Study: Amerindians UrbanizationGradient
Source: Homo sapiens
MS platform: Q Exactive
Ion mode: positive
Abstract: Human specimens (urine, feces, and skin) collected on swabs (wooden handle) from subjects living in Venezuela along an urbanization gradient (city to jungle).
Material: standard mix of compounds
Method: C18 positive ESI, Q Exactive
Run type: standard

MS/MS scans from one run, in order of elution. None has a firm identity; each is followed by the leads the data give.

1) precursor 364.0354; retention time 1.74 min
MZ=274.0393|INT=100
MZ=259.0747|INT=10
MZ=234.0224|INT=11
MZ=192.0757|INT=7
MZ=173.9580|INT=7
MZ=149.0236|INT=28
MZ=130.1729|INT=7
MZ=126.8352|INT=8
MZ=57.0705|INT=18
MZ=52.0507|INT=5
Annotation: Small ions: 57.0705 C4H9+. Candidate ion formulas, none certain: C16H9F3N3O2S+, score 0.87. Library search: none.

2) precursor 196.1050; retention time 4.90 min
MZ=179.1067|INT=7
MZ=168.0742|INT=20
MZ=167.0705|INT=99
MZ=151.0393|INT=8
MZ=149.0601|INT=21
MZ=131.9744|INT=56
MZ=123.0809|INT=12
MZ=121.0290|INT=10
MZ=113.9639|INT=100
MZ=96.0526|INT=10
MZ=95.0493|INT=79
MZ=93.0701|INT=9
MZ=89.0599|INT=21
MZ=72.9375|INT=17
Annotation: C11H15O3+; most likely C11H14O3 as [M+H]+. No structure assigned. The selected precursor is its M+1 isotope peak. Confidence 0.92.

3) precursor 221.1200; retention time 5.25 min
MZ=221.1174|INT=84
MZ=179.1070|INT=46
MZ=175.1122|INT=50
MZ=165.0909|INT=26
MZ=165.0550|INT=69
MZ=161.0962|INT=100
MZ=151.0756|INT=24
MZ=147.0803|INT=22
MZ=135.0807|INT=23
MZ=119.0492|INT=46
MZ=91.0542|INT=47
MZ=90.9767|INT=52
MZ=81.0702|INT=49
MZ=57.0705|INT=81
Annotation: Small ions: 57.0705 C4H9+. Formula: undetermined. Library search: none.

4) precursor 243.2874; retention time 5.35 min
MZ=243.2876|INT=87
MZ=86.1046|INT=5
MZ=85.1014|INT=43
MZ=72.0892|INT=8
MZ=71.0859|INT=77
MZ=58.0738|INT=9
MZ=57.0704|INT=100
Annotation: Composition C16H36N+; not identified further. Class: Organonitrogen compounds. The selected precursor is its M+1 isotope peak. Confidence 0.93.

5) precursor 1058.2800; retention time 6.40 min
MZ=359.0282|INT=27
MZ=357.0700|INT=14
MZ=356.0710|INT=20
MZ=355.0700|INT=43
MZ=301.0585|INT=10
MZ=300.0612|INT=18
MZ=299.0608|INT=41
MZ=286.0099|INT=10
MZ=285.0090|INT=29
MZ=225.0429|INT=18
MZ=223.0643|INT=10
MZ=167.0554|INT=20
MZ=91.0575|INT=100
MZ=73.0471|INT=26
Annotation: Likely siloxane background ion. Confidence 0.95.

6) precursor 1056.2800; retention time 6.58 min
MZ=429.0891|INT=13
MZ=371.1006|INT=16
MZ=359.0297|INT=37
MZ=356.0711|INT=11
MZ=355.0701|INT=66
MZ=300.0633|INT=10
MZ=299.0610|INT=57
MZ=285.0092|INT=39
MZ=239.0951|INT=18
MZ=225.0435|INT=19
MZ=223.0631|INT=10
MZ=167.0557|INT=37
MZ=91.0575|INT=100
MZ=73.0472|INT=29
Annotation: Likely siloxane background ion. Confidence 0.95.

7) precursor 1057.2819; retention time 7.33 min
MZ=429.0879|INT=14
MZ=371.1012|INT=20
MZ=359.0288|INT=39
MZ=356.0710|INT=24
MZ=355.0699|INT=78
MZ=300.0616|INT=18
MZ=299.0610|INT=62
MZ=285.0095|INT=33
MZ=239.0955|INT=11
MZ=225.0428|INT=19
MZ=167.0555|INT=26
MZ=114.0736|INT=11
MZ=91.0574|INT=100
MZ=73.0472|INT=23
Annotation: Likely siloxane background ion. Confidence 0.95.

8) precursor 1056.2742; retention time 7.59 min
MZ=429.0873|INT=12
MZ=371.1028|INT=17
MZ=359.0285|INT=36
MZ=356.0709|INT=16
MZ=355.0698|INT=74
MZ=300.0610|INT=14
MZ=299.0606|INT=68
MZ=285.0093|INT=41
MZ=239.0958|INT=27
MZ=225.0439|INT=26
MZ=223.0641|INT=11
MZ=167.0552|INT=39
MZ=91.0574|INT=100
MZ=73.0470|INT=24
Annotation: Likely siloxane background ion. Confidence 0.95.
